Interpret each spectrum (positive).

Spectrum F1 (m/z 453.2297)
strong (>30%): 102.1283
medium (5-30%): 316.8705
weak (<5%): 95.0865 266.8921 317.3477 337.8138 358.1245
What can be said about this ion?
Small ions: 102.1283 C6H16N+. No formula scored well. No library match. tR 21.4 min. Energy setting: 25.

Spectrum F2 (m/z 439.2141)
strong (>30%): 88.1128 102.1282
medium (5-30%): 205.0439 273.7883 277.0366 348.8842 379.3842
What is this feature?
Small ions: 102.1282 C6H16N+, 88.1128 C5H14N+. No formula scored well. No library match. tR 21.4 min. Energy setting: 25.

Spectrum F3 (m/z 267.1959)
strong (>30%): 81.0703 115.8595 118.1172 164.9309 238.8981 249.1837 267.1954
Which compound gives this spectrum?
Ion formula probably C16H27O3+. This scan alone may not settle the call. tR 21.4 min. Energy setting: 25.

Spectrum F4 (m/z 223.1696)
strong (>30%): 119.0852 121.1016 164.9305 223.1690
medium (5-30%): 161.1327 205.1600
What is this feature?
Ion formula probably C14H23O2+. tR 21.4 min. Energy setting: 25.
Annotated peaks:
  119.0852 C9H11+
  121.1016 C9H13+
  161.1327 C12H17+ (C2H6O2 lost)
  205.1600 C14H21O+ (H2O lost)
  223.1690 precursor
Candidates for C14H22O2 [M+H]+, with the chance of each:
  waikialide B, CC=CC=CC=CC1CC(O)CC(O)C1C (6%)
  CC1CCC2(O)CCOC23CC(C)(C)C=C13 (4%)
  not listed (90%)

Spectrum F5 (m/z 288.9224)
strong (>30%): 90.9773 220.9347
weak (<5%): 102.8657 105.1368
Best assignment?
Reads as inorganic or metal-containing ion. tR 21.4 min. Energy setting: 25.

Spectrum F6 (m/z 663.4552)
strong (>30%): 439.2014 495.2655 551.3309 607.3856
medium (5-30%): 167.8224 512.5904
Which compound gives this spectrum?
Composition C42H64O4P+; not identified further. This scan alone may not settle the call. tR 21.4 min. Energy setting: 25.

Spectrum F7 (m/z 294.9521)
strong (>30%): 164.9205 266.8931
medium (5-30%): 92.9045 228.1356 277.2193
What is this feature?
Reads as inorganic or metal-containing ion. The spectrum may be mixed. tR 21.4 min. Energy setting: 25.

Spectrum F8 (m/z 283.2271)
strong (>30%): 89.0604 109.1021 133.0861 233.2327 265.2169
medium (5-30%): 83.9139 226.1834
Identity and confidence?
Ion formula probably C17H31O3+. The spectrum may be mixed. tR 21.4 min. Energy setting: 25.
Annotated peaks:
  109.1021 C8H13+
  265.2169 C17H29O2+ (H2O lost)

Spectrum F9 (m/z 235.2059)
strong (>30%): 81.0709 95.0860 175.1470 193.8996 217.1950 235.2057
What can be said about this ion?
Composition C16H27O+; not identified further. This scan alone may not settle the call. tR 21.4 min. Energy setting: 25.

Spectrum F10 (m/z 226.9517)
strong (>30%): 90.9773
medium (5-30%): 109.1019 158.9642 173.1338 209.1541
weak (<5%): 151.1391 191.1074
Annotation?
Reads as salt cluster ion (C3HO4F3Na3+). tR 21.4 min. Energy setting: 25.

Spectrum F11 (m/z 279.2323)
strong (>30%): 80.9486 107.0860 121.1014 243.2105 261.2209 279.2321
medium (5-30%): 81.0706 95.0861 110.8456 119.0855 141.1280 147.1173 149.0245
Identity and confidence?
Composition C18H31O2+; not identified further. The spectrum may be mixed. tR 21.5 min. Energy setting: 25.

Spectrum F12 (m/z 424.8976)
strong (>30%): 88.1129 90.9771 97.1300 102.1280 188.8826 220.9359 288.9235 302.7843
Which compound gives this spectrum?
Reads as inorganic or metal-containing ion. The spectrum may be mixed. tR 21.5 min. Energy setting: 25.

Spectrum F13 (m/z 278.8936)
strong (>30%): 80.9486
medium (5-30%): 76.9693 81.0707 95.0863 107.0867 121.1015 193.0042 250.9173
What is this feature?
No formula scored well. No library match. The spectrum may be mixed. tR 21.5 min. Energy setting: 25.

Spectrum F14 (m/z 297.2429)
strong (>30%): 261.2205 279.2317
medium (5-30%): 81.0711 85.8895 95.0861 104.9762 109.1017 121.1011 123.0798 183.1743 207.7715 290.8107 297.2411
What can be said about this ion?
Composition C18H33O3+; not identified further. This scan alone may not settle the call. tR 21.5 min. Energy setting: 25.

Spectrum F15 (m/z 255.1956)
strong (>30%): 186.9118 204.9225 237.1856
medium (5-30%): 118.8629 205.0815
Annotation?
Composition C15H27O3+; not identified further. Another ion of the same compound would help confirm this. Much of the strong signal is not assigned to this ion. The spectrum may be mixed. tR 21.5 min. Energy setting: 25.

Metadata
Species: Homo sapiens
Mass spectrometer: Thermo Q Exactive Orbitrap
Sample: genotype: STBD1 knockdown (shSTBD1); strain: RCC4; extract: methanol-chloroform lipid extraction; medium: DMEM with 10% fetal bovine serum; method: positive ion mode; material: renal cancer cells
Data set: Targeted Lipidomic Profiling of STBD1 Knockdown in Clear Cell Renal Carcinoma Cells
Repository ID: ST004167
